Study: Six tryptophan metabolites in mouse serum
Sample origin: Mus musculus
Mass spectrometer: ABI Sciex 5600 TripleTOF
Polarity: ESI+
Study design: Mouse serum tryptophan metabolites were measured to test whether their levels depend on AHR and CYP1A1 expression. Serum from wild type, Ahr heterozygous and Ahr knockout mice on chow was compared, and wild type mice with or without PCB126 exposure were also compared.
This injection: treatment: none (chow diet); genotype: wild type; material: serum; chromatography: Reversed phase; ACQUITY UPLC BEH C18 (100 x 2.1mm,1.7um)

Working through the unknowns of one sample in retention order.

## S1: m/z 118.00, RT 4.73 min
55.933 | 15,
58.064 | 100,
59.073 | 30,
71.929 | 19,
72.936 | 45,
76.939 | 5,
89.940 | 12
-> Reads as inorganic or metal-containing ion. Estimated probability 0.80.

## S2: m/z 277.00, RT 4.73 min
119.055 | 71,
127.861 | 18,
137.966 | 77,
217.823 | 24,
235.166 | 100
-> Reads as inorganic or metal-containing ion. A better scan would help confirm this. Estimated probability 0.78.

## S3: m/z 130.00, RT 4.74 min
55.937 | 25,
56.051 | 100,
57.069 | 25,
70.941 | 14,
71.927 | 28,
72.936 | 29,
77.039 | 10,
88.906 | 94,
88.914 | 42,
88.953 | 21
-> Reads as inorganic or metal-containing ion. A better scan would help confirm this. Estimated probability 0.78. The spectrum may be mixed.

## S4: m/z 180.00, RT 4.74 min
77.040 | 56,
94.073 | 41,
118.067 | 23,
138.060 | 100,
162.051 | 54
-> Reads as inorganic or metal-containing ion. A better scan would help confirm this. Estimated probability 0.78.

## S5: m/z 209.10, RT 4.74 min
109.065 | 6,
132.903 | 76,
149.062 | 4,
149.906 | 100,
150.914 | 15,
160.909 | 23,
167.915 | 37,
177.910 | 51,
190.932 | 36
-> Reads as inorganic or metal-containing ion. Estimated probability 0.80.

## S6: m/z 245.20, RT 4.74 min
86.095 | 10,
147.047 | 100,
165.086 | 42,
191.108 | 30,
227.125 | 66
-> Reads as inorganic or metal-containing ion. A better scan would help confirm this. Estimated probability 0.78.

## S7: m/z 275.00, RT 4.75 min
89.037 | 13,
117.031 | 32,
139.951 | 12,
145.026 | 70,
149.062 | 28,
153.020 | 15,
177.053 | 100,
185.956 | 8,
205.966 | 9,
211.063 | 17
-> Reads as inorganic or metal-containing ion. A better scan would help confirm this. Estimated probability 0.78.

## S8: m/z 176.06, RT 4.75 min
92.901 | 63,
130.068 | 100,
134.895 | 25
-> Reads as inorganic or metal-containing ion. A better scan would help confirm this. Estimated probability 0.78.

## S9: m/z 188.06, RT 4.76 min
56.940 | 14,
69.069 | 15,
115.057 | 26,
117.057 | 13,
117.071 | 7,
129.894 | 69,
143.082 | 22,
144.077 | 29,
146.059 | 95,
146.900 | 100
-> Reads as inorganic or metal-containing ion. A better scan would help confirm this. Estimated probability 0.78.

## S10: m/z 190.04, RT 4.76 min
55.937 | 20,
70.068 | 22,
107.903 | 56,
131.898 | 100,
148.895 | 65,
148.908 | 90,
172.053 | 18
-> Reads as inorganic or metal-containing ion. Estimated probability 0.80.

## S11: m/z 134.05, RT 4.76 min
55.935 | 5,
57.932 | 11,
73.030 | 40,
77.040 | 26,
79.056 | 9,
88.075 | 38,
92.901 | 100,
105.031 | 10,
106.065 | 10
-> Reads as inorganic or metal-containing ion. A better scan would help confirm this. Estimated probability 0.78.

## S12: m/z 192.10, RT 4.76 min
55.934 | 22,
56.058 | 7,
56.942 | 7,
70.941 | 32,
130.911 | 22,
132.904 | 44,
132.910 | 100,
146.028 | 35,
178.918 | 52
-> Reads as inorganic or metal-containing ion. A better scan would help confirm this. Estimated probability 0.78.

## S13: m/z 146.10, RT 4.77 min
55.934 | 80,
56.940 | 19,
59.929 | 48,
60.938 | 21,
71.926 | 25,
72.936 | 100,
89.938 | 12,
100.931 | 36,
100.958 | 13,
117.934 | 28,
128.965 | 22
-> Reads as inorganic or metal-containing ion. Estimated probability 0.80.

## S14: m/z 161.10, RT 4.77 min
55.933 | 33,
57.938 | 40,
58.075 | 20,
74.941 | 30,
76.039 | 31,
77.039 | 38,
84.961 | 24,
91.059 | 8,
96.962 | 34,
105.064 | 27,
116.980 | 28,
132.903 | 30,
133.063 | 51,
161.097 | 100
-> Reads as inorganic or metal-containing ion. A better scan would help confirm this. Estimated probability 0.78.

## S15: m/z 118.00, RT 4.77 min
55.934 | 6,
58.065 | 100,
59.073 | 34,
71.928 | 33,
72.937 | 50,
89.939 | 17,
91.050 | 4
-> Reads as inorganic or metal-containing ion. Estimated probability 0.80.
